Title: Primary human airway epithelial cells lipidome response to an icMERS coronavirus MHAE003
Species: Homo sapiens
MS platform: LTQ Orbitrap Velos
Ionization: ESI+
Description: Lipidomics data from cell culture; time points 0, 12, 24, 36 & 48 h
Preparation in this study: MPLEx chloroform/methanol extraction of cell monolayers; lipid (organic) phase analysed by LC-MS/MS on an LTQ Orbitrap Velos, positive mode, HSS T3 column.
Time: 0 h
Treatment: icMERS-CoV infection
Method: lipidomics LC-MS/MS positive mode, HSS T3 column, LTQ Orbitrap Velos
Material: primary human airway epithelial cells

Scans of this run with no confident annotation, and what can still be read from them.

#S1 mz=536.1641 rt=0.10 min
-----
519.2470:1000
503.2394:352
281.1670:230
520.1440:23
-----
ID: Tentative composition C26H26F4N3O3S+. This scan alone may not settle the call. Some main peaks are unassigned, so the spectrum may be mixed.

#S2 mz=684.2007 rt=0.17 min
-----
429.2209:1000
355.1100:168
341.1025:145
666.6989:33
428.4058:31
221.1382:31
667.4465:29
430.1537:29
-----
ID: Likely siloxane background ion. This scan alone may not settle the call. Estimated probability 0.93.

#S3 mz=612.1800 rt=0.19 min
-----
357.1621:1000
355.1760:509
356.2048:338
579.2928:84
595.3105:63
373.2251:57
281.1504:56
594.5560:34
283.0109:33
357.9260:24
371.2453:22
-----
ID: Likely siloxane background ion. This scan alone may not settle the call. Estimated probability 0.93.

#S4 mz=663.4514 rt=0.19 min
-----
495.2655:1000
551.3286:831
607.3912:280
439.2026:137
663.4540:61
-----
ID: [M+H]+ of C42H63O4P, probably Tris(2,4-di-tert-butylphenyl)phosphate, CC(C)(C)c1ccc(OP(=O)(Oc2ccc(C(C)(C)C)cc2C(C)(C)C)Oc2ccc(C(C)(C)C)cc2C(C)(C)C)c(C(C)(C)C)c1. Likely class: Organic phosphoric acids and derivatives. Estimated probability 0.80.
Possible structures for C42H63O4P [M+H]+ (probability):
  Tris(2,4-di-tert-butylphenyl)phosphate, CC(C)(C)c1ccc(OP(=O)(Oc2ccc(C(C)(C)C)cc2C(C)(C)C)Oc2ccc(C(C)(C)C)cc2C(C)(C)C)c(C(C)(C)C)c1, p=0.80
  tris(3,5-ditert-butylphenyl) phosphate, CC(C)(C)c1cc(OP(=O)(Oc2cc(C(C)(C)C)cc(C(C)(C)C)c2)Oc2cc(C(C)(C)C)cc(C(C)(C)C)c2)cc(C(C)(C)C)c1, p=0.04
  not listed, p=0.16
Peaks:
  439.2026 C26H32O4P+
  495.2655 C30H40O4P+
  551.3286 C34H48O4P+
  607.3912 C38H56O4P+ loss of C4H8
  663.4540 precursor

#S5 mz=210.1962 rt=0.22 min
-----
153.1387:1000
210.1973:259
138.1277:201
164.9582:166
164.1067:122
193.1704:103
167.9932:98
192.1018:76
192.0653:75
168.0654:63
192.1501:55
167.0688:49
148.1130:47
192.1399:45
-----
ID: C12H24N3+; most likely C12H23N3 as [M+H]+. No structure assigned. This scan alone may not settle the call. Estimated probability 0.79.
Peaks:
  138.1277 C9H16N+ loss of C3H8N2
  153.1387 C9H17N2+ loss of C3H7N
  193.1704 C12H21N2+ loss of NH3
  210.1973 precursor

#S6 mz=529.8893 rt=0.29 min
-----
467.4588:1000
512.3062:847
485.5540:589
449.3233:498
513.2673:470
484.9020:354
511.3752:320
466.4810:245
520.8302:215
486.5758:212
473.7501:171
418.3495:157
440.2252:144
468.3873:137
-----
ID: Likely inorganic or metal-containing ion. This scan alone may not settle the call. Estimated probability 0.78.

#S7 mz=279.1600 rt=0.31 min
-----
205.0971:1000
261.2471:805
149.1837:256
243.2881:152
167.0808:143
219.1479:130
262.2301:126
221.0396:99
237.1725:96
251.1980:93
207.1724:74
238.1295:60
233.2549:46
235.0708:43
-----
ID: Tentative composition C16H23O4+. This scan alone may not settle the call. Some main peaks are unassigned, so the spectrum may be mixed.

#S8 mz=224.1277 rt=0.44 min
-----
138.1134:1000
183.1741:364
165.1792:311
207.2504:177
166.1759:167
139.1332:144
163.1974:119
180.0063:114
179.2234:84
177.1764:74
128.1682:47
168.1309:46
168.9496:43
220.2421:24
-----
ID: Composition C12H18NO3+; not identified further. This scan alone may not settle the call. Some main peaks are unassigned, so the spectrum may be mixed.

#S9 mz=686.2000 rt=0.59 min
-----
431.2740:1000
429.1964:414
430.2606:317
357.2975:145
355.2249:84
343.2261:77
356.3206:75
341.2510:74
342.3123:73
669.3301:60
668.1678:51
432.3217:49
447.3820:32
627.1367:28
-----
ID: Likely siloxane background ion. This scan alone may not settle the call. Estimated probability 0.93.

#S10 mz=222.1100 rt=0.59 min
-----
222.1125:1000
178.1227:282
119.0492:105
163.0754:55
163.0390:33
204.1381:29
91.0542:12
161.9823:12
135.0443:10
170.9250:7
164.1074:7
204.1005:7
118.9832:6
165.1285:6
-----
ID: C12H16NO3+; most likely C12H15NO3 as [M+H]+. No structure assigned. Estimated probability 0.87.
Peaks:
  91.0542 C7H7+
  119.0492 C8H7O+
  163.0390 C9H7O3+ loss of C3H9N
  163.0754 C10H11O2+ loss of C2H5NO
  178.1227 C11H16NO+ loss of CO2
  222.1125 precursor

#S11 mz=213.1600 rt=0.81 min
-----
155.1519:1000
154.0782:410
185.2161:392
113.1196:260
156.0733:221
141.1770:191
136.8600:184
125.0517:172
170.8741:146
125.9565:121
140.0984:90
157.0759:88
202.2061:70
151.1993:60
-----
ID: Composition C11H21N2O2+; not identified further. This scan alone may not settle the call. Some main peaks are unassigned, so the spectrum may be mixed.

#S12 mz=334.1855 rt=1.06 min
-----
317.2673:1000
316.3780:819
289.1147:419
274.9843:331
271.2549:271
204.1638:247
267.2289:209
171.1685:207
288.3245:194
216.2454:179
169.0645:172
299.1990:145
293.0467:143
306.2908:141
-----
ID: No confident formula. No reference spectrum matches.

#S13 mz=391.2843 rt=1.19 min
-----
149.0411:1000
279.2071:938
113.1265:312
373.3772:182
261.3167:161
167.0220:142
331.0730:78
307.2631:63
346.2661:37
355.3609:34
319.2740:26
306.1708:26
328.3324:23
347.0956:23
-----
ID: Tentative composition C24H39O4+. This scan alone may not settle the call. Some main peaks are unassigned, so the spectrum may be mixed.

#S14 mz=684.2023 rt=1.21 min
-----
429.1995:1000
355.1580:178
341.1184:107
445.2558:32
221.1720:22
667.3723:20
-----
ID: Likely siloxane background ion. This scan alone may not settle the call. Estimated probability 0.93.

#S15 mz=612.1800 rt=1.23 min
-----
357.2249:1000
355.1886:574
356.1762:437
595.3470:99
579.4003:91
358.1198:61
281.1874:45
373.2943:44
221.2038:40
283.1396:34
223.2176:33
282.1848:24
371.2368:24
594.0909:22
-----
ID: Likely siloxane background ion. This scan alone may not settle the call. Estimated probability 0.89.

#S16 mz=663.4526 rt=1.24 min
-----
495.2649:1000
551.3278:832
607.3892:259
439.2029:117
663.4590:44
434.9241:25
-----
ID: [M+H]+ of C42H63O4P, probably Tris(2,4-di-tert-butylphenyl)phosphate, CC(C)(C)c1ccc(OP(=O)(Oc2ccc(C(C)(C)C)cc2C(C)(C)C)Oc2ccc(C(C)(C)C)cc2C(C)(C)C)c(C(C)(C)C)c1. Estimated probability 0.80.
Possible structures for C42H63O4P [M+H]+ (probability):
  Tris(2,4-di-tert-butylphenyl)phosphate, CC(C)(C)c1ccc(OP(=O)(Oc2ccc(C(C)(C)C)cc2C(C)(C)C)Oc2ccc(C(C)(C)C)cc2C(C)(C)C)c(C(C)(C)C)c1, p=0.80
  tris(3,5-ditert-butylphenyl) phosphate, CC(C)(C)c1cc(OP(=O)(Oc2cc(C(C)(C)C)cc(C(C)(C)C)c2)Oc2cc(C(C)(C)C)cc(C(C)(C)C)c2)cc(C(C)(C)C)c1, p=0.04
  not listed, p=0.16
Peaks:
  439.2029 C26H32O4P+
  495.2649 C30H40O4P+
  551.3278 C34H48O4P+
  607.3892 C38H56O4P+ loss of C4H8
  663.4590 precursor

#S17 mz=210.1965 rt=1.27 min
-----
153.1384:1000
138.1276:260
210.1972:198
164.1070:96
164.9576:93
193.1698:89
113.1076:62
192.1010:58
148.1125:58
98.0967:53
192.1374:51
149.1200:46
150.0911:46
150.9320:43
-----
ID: C12H24N3+; most likely C12H23N3 as [M+H]+. No structure assigned. Estimated probability 0.83.
Peaks:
  98.0967 C6H12N+
  113.1076 C6H13N2+ loss of C6H11N
  138.1276 C9H16N+ loss of C3H8N2
  153.1384 C9H17N2+ loss of C3H7N
  193.1698 C12H21N2+ loss of NH3
  210.1972 precursor

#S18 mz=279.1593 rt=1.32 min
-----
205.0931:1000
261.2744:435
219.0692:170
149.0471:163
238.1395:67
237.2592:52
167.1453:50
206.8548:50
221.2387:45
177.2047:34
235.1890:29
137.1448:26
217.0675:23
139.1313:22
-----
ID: Composition C16H23O4+; not identified further. This scan alone may not settle the call. Some main peaks are unassigned, so the spectrum may be mixed.

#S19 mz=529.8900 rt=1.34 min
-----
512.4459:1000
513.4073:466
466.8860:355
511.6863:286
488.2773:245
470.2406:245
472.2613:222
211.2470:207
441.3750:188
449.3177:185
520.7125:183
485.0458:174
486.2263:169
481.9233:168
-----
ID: Likely inorganic or metal-containing ion. This scan alone may not settle the call. Estimated probability 0.78.

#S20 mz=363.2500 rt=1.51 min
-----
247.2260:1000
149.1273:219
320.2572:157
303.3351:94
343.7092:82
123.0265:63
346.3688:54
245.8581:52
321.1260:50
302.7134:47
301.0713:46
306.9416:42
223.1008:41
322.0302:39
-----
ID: Tentative composition C22H35O4+. This scan alone may not settle the call. Estimated probability 0.69.
Peaks:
  247.2260 C14H31O3+

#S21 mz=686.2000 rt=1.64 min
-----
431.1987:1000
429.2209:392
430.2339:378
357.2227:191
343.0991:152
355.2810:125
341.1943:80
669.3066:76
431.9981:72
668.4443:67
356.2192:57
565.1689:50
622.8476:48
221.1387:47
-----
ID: Likely siloxane background ion. This scan alone may not settle the call. Estimated probability 0.93.

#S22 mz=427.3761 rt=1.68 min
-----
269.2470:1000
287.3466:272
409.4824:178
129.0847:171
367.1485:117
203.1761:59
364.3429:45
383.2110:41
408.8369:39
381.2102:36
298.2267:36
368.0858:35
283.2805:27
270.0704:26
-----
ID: Tentative composition C26H51O4+. This scan alone may not settle the call. Estimated probability 0.56.
Peaks:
  269.2470 C17H33O2+

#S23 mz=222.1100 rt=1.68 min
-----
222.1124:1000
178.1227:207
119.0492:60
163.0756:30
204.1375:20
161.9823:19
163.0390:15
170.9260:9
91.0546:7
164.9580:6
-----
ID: C12H16NO3+; most likely C12H15NO3 as [M+H]+. No structure assigned. Estimated probability 0.87.
Peaks:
  119.0492 C8H7O+
  163.0390 C9H7O3+ loss of C3H9N
  163.0756 C10H11O2+ loss of C2H5NO
  178.1227 C11H16NO+ loss of CO2
  222.1124 precursor

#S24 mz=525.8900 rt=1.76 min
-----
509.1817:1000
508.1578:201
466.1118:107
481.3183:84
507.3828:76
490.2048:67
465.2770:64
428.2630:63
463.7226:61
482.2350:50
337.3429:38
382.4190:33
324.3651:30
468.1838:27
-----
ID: Likely inorganic or metal-containing ion. This scan alone may not settle the call. Estimated probability 0.75.

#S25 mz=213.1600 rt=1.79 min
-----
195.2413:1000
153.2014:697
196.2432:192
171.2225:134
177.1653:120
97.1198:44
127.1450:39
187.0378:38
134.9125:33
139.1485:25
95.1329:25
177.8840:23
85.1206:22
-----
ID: Composition C11H21N2O2+; not identified further. This scan alone may not settle the call. Some main peaks are unassigned, so the spectrum may be mixed.

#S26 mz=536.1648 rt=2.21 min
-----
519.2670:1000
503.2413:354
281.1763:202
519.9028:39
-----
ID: Likely siloxane background ion. This scan alone may not settle the call. Estimated probability 0.93.

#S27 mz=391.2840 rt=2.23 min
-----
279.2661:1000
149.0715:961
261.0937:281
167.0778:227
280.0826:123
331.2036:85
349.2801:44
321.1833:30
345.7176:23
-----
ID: Tentative composition C24H39O4+. This scan alone may not settle the call. Some main peaks are unassigned, so the spectrum may be mixed.

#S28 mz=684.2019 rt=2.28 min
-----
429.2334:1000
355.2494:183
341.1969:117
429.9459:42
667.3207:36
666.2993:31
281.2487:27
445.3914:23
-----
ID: Likely siloxane background ion. This scan alone may not settle the call. Estimated probability 0.93.

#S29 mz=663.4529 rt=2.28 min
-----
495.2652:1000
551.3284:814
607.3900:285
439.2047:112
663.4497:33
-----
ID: [M+H]+ of C42H63O4P, probably Tris(2,4-di-tert-butylphenyl)phosphate, CC(C)(C)c1ccc(OP(=O)(Oc2ccc(C(C)(C)C)cc2C(C)(C)C)Oc2ccc(C(C)(C)C)cc2C(C)(C)C)c(C(C)(C)C)c1. Estimated probability 0.80.
Possible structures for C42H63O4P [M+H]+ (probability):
  Tris(2,4-di-tert-butylphenyl)phosphate, CC(C)(C)c1ccc(OP(=O)(Oc2ccc(C(C)(C)C)cc2C(C)(C)C)Oc2ccc(C(C)(C)C)cc2C(C)(C)C)c(C(C)(C)C)c1, p=0.80
  tris(3,5-ditert-butylphenyl) phosphate, CC(C)(C)c1cc(OP(=O)(Oc2cc(C(C)(C)C)cc(C(C)(C)C)c2)Oc2cc(C(C)(C)C)cc(C(C)(C)C)c2)cc(C(C)(C)C)c1, p=0.04
  not listed, p=0.16
Peaks:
  439.2047 C26H32O4P+
  495.2652 C30H40O4P+
  551.3284 C34H48O4P+
  607.3900 C38H56O4P+ loss of C4H8
  663.4497 precursor
